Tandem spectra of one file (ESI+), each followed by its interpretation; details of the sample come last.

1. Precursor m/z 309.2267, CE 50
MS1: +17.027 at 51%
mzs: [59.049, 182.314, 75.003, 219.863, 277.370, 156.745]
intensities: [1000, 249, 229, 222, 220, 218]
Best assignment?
Ion C15H33O6+, likely [M+H]+ of C15H32O6; structure open. Much of the strong signal is not assigned to this ion. Retention time: 371 s.

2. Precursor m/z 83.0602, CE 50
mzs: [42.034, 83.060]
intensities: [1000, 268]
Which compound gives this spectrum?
Composition C4H7N2+; not identified further. This scan alone may not settle the call. Retention time: 371 s.
Fragment ions: 42.034 = C2H4N+; 83.060 = C4H7N2+ (precursor)

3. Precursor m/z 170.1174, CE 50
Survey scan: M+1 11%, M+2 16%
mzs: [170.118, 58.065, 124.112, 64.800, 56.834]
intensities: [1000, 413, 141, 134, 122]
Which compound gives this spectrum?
Composition C9H16NO2+; not identified further. This scan alone may not settle the call. Retention time: 371 s.
Candidates, with the chance of each: 0.30 9,9-dimethyl-3-oxa-9-azoniatricyclo[3.3.1.02,4]nonan-7-ol, C[N+]1(C)C2CC(O)CC1C1OC12 as [M]+; 0.04 2-(hex-5-ynylamino)propanoic acid, C#CCCCCNC(C)C(=O)O as [M+H]+; 0.66 something else
Fragment ions: 58.065 = C3H8N+; 124.112 = C8H14N+; 170.118 = C9H16NO2+ (precursor)

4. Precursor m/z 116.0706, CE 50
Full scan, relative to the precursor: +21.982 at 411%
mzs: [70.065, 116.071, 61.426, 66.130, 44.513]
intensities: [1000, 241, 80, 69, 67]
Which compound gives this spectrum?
Ion C5H10NO2+, likely [M+H]+ of C5H9NO2; structure open. This scan alone may not settle the call. Retention time: 371 s.
Candidates for C5H9NO2 [M+H]+, with the chance of each: 0.33 Proline, O=C(O)C1CCCN1; 0.67 something else
Fragment ions: 70.065 = C4H8N+; 116.071 = C5H10NO2+ (precursor)

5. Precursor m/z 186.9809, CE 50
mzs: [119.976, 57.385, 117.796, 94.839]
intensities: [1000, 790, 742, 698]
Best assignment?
Reads as inorganic or metal-containing ion. This scan alone may not settle the call. Retention time: 371 s.

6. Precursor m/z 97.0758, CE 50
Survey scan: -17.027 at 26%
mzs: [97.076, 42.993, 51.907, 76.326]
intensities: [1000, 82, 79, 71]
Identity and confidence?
Tentative composition C5H9N2+. This scan alone may not settle the call. Retention time: 372 s.

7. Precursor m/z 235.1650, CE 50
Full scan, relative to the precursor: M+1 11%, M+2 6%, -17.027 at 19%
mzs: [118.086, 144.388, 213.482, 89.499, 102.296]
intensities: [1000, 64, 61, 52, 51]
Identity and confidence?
Composition C10H23N2O4+; not identified further. This scan alone may not settle the call. Retention time: 372 s.
Fragment ions: 118.086 = C5H12NO2+

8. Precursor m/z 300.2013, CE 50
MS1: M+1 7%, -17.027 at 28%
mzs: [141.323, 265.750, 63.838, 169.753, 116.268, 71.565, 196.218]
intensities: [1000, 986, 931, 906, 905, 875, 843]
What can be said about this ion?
Tentative composition C12H30NO7+. This scan alone may not settle the call. Much of the strong signal is not assigned to this ion. Retention time: 372 s.

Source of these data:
Source: Homo sapiens (uninfected)
Acquired on: Thermo Orbitrap Exploris 240
Run details: dose: 41 µM; material: red blood cells; time: 12 h; health: uninfected; chromatography: HILIC; Atlantis Premier BEH Z-HILIC (100 x 2.1mm, 1.7um)
Project: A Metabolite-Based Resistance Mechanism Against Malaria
